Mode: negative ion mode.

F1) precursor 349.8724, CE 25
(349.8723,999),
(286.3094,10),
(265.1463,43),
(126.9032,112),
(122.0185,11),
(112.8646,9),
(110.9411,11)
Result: Reads as inorganic or metal-containing ion. RT = 1006 s

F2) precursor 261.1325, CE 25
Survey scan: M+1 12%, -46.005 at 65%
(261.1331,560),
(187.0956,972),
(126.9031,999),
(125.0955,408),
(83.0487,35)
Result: Tentative composition C12H21O6-. This scan alone may not settle the call. RT = 1005 s

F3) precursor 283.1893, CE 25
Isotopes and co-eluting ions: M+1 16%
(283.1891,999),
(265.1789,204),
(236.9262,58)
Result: Neutral losses: H2O to 265.1789. Tentative composition C16H27O4-. This scan alone may not settle the call. RT = 1007 s

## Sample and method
Organism or sample type: Mus musculus
Mass spectrometer: Thermo Q Exactive Plus Orbitrap
Time: 16 weeks
Material: liver
Genotype: wild type
Treatment: high-fat diet
Method: negative mode, reversed phase C18
Sample: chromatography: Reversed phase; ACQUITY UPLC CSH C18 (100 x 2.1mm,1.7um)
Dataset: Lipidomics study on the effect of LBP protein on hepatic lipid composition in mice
